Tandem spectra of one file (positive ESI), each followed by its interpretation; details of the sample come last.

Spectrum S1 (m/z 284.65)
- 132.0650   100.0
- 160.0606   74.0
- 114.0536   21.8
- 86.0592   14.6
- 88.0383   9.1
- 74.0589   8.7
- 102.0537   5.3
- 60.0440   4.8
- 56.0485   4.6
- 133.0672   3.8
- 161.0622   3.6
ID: Reads as inorganic or metal-containing ion. This scan alone may not settle the call. tR 2.6 min.

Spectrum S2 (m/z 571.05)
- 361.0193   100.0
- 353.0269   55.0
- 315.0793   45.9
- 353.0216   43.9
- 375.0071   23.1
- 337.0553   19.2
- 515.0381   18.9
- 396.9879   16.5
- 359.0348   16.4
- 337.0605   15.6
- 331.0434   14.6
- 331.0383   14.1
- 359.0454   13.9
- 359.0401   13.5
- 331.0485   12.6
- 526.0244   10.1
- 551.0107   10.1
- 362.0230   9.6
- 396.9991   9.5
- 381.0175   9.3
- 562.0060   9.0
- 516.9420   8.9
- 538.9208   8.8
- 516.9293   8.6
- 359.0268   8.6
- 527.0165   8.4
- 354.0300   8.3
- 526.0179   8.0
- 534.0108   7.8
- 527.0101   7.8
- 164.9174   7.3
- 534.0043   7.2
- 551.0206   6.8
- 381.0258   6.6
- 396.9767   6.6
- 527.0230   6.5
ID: Reads as inorganic or metal-containing ion. This scan alone may not settle the call. tR 2.6 min.

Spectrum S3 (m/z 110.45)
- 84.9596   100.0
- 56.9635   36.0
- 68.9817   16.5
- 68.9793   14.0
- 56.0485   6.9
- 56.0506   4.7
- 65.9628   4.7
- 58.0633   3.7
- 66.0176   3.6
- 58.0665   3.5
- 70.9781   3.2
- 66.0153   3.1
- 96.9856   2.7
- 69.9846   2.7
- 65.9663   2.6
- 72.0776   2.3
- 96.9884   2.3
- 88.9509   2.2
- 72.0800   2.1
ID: Reads as inorganic or metal-containing ion. tR 2.6 min.

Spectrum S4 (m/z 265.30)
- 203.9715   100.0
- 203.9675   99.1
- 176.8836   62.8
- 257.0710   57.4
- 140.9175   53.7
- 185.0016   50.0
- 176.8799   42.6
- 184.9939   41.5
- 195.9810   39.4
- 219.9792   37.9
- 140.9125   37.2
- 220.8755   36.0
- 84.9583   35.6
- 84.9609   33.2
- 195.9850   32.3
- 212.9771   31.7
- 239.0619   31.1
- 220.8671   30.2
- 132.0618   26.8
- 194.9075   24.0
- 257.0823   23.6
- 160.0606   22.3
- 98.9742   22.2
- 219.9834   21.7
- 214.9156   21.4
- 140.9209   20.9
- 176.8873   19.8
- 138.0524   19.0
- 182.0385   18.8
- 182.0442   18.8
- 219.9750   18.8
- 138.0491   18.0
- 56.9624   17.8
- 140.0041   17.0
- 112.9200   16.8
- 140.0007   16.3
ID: Reads as inorganic or metal-containing ion. This scan alone may not settle the call. tR 2.6 min.

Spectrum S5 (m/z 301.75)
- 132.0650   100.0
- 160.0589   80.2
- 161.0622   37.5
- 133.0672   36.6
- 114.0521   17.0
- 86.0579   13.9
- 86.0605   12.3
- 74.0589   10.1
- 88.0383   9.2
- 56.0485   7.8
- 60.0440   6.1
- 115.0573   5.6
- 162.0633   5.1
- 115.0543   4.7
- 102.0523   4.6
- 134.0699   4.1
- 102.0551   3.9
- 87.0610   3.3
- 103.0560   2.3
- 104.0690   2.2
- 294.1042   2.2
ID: Reads as inorganic or metal-containing ion. This scan alone may not settle the call. tR 2.6 min.

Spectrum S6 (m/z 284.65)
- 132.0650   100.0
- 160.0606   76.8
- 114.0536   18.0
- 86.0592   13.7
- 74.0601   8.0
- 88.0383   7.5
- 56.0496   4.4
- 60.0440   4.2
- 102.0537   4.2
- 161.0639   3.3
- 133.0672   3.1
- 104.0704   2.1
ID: Reads as inorganic or metal-containing ion. This scan alone may not settle the call. tR 2.6 min.

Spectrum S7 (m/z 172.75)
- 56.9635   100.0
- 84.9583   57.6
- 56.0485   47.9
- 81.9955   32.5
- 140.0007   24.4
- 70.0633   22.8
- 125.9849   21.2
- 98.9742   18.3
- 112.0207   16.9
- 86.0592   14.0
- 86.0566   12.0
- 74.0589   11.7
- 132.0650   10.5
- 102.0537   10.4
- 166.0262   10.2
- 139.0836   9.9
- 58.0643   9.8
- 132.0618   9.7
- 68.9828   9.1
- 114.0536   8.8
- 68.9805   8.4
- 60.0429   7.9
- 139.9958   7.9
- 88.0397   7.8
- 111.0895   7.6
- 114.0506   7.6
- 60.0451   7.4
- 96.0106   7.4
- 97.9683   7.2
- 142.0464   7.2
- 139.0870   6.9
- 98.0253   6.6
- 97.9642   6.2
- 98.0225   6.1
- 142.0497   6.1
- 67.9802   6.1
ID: Reads as inorganic or metal-containing ion. This scan alone may not settle the call. tR 2.6 min.

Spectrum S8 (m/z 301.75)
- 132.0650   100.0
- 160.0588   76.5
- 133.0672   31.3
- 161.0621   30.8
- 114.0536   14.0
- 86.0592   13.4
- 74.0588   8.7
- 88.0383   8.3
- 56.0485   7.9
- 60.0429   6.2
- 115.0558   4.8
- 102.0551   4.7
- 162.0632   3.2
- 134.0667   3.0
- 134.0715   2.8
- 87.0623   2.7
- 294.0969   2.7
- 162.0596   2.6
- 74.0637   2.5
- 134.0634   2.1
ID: Reads as inorganic or metal-containing ion. This scan alone may not settle the call. tR 2.6 min.

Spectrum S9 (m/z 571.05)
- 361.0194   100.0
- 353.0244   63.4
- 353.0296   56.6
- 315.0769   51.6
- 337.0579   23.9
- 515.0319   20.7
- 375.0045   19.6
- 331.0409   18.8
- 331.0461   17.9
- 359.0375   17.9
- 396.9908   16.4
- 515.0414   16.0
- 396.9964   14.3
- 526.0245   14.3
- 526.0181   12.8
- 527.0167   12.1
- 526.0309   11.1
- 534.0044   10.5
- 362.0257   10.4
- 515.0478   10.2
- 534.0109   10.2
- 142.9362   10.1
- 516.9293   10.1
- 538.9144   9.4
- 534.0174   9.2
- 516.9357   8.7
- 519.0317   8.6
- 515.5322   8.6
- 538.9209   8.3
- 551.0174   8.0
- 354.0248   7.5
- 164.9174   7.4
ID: Reads as inorganic or metal-containing ion. This scan alone may not settle the call. tR 2.6 min.

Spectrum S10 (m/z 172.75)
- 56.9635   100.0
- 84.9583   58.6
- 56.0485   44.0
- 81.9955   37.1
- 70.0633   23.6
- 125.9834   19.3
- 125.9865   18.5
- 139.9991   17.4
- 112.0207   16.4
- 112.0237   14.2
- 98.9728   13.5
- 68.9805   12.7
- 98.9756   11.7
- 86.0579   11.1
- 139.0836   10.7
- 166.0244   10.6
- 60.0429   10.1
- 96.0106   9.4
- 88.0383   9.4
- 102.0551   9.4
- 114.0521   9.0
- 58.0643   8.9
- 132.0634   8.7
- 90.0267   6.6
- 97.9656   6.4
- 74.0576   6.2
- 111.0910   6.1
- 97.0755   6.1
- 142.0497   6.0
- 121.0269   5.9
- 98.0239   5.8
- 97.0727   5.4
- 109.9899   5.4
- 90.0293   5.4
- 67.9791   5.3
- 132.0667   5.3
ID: Reads as inorganic or metal-containing ion. This scan alone may not settle the call. tR 2.6 min.

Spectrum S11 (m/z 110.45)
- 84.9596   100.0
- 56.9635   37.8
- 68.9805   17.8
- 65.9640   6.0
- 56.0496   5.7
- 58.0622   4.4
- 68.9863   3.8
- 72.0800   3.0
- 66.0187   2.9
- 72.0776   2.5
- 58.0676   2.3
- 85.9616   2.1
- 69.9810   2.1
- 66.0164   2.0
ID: Reads as inorganic or metal-containing ion. tR 2.6 min.

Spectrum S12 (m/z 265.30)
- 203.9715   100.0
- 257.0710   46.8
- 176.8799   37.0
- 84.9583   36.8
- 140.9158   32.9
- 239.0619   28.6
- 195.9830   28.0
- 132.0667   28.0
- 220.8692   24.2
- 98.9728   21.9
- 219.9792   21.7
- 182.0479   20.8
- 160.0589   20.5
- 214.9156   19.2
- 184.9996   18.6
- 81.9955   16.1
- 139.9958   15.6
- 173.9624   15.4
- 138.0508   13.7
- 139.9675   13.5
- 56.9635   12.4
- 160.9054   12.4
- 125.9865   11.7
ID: Reads as inorganic or metal-containing ion. This scan alone may not settle the call. tR 2.7 min.

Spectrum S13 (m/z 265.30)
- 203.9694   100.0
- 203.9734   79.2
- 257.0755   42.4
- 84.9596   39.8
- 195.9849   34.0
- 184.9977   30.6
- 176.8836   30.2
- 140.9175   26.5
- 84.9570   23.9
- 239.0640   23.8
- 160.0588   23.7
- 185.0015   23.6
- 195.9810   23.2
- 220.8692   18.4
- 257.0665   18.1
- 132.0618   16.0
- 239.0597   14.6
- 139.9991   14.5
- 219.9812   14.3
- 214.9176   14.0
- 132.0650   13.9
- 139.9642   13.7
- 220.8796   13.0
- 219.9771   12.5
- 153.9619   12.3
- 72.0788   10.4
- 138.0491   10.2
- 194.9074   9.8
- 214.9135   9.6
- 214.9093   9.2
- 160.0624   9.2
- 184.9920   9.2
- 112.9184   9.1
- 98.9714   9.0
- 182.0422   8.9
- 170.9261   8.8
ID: Reads as inorganic or metal-containing ion. This scan alone may not settle the call. tR 2.6 min.

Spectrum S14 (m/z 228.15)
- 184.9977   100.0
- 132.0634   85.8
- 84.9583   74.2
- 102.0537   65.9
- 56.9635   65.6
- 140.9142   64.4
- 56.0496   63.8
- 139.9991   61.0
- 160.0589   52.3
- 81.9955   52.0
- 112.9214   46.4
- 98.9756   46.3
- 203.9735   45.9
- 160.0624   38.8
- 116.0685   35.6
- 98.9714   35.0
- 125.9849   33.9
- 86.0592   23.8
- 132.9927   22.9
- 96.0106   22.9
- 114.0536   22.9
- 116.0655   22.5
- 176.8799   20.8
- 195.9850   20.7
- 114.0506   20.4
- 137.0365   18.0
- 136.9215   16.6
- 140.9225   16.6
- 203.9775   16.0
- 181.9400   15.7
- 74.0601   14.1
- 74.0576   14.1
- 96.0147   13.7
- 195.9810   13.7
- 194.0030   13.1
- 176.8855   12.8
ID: Reads as inorganic or metal-containing ion. This scan alone may not settle the call. tR 2.6 min.

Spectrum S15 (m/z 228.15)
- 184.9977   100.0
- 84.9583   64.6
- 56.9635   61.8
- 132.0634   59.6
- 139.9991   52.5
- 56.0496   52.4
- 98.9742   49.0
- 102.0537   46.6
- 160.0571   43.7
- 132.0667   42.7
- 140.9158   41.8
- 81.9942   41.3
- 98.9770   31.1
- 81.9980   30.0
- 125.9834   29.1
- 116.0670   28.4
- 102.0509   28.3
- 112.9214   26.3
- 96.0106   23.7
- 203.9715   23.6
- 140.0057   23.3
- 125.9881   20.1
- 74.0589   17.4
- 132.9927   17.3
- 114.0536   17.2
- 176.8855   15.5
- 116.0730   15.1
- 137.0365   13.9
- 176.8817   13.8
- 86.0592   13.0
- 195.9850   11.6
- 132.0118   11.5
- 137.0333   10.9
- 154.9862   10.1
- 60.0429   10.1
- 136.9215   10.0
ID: Reads as inorganic or metal-containing ion. This scan alone may not settle the call. tR 2.7 min.

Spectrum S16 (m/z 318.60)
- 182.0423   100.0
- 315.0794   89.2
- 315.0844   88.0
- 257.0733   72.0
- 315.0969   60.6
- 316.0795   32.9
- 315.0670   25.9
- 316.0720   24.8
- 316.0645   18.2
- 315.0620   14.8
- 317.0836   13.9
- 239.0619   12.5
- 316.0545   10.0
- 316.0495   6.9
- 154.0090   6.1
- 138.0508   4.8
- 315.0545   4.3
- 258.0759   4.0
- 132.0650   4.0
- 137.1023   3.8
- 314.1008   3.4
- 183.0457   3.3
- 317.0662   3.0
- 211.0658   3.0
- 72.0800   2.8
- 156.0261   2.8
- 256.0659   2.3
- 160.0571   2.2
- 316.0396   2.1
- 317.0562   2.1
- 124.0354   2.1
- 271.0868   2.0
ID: Reads as inorganic or metal-containing ion. This scan alone may not settle the call. tR 2.6 min.

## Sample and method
Species named by the depositors: Water
Study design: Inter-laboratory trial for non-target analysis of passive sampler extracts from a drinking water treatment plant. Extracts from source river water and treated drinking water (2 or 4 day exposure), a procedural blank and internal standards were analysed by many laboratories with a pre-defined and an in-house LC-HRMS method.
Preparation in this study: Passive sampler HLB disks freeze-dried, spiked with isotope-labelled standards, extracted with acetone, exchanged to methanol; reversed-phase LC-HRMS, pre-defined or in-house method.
Method: in-house method, reversed-phase LC-HRMS
Material: drinking water passive sampler extract
Keywords: Network
MassIVE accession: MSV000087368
